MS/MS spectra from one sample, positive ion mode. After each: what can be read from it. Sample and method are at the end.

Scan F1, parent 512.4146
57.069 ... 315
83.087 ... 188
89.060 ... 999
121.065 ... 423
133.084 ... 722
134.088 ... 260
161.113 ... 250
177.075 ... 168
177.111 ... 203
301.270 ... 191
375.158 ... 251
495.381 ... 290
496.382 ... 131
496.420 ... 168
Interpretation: The ion is C26H58NO8+. A better scan would help confirm this. Observed at 3.2 min.

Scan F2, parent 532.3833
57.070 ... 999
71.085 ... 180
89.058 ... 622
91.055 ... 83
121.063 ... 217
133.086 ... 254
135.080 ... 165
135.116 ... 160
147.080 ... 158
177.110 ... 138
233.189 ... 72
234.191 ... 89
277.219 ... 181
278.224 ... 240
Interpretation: Likely CC(C)(C)CC(C)(C)c1ccc(OCCOCCOCCOCCOCCOCCOCCO)cc1 (C28H50O8, [M+NH4]+). Likely class: Benzene and substituted derivatives. Observed at 3.2 min.
Annotated peaks: 278.224 C18H30O2+• | 233.189 C16H25O+ from *CCOc1ccc(C(C)(C)CC(C)(C)C)cc1 | 147.080 C10H11O+ | 135.116 C10H15+ | 135.080 C9H11O+ | 91.055 C7H7+ | 71.085 C5H11+ from *CC(C)(C)C | 57.070 C4H9+ from *C(C)(C)C
Possible structures for C28H50O8 [M+NH4]+ (probability): CC(C)(C)CC(C)(C)c1ccc(OCCOCCOCCOCCOCCOCCOCCO)cc1: 75% | other: 25%

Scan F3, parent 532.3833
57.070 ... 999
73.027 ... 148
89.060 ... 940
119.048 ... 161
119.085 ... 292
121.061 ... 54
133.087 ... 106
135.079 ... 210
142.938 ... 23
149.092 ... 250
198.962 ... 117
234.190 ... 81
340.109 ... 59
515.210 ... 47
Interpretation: Tentative composition C28H54NO8+. A better scan would help confirm this. Observed at 3.2 min.
Annotated peaks: 119.085 C9H11+ | 73.027 C3H5O2+ | 57.070 C4H9+
Possible structures for C28H50O8 [M+NH4]+ (probability): CC(C)(C)CC(C)(C)c1ccc(OCCOCCOCCOCCOCCOCCOCCO)cc1: 30% | CCCCCCCCc1ccc(OCCOCCOCCOCCOCCOCCOCCO)cc1: 18% | other: 52%

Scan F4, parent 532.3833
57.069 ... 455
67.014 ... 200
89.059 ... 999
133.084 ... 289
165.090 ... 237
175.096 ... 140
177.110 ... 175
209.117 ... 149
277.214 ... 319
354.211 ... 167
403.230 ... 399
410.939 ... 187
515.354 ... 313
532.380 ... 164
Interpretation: Tentative composition C28H54NO8+. A better scan would help confirm this. Observed at 3.2 min.
Annotated peaks: 532.380 C28H54NO8+ precursor | 403.230 C20H35O8+ | 354.211 C15H32NO8+ | 209.117 C12H17O3+ | 175.096 C8H15O4+ | 57.069 C4H9+
Possible structures for C28H50O8 [M+NH4]+ (probability): CC(C)(C)CC(C)(C)c1ccc(OCCOCCOCCOCCOCCOCCOCCO)cc1: 28% | CCCCCCCCc1ccc(OCCOCCOCCOCCOCCOCCOCCO)cc1: 4% | other: 68%

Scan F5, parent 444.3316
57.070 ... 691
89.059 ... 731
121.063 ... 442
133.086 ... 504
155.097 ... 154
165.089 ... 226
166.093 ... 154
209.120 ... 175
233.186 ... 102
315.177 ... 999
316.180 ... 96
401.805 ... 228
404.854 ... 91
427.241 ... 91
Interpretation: Tentative composition C24H46NO6+. A better scan would help confirm this. Observed at 3.2 min.

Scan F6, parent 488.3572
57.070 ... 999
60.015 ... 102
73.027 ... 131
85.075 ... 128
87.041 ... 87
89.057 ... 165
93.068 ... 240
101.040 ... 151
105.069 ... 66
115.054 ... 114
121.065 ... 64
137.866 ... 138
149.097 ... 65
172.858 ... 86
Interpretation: Likely CC(C)(C)CC(C)(C)c1ccc(OCCOCCOCCOCCOCCOCCO)cc1 (C26H46O7, [M+NH4]+). Likely class: Benzene and substituted derivatives. A better scan would help confirm this. Observed at 3.2 min.
Annotated peaks: 149.097 C10H13O+ | 121.065 C8H9O+ | 115.054 C9H7+ | 105.069 C8H9+ | 57.070 C4H9+ from *C(C)(C)C
Possible structures for C26H46O7 [M+NH4]+ (probability): CC(C)(C)CC(C)(C)c1ccc(OCCOCCOCCOCCOCCOCCO)cc1: 73% | other: 27%

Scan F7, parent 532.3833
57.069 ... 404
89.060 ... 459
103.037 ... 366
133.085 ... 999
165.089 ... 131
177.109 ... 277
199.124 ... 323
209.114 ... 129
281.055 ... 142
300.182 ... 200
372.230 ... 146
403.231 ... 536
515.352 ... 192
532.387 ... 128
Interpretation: [M+NH4]+ of C28H50O8; best candidate, uncertain: CC(C)(C)CC(C)(C)c1ccc(OCCOCCOCCOCCOCCOCCOCCO)cc1. Observed at 3.2 min.
Annotated peaks: 532.387 C28H54NO8+ precursor | 403.231 C20H35O8+ | 57.069 C4H9+
Possible structures for C28H50O8 [M+NH4]+ (probability): CC(C)(C)CC(C)(C)c1ccc(OCCOCCOCCOCCOCCOCCOCCO)cc1: 56% | other: 44%

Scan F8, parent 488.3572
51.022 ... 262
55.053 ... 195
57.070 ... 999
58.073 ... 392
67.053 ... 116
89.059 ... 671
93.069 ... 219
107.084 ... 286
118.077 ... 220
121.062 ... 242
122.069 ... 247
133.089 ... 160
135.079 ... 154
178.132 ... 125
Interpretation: The ion is C26H50NO7+. A better scan would help confirm this. Observed at 3.2 min.
Annotated peaks: 135.079 C9H11O+ | 133.089 C9H11N+• | 118.077 C9H10+• | 57.070 C4H9+ | 51.022 C4H3+

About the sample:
Organism or sample type: Tunicata
Instrument: 6545 Q-TOF LC/MS
Preparation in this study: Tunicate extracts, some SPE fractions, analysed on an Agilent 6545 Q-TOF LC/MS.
Method: Agilent 6545 Q-TOF LC/MS
Material: tunicate
Data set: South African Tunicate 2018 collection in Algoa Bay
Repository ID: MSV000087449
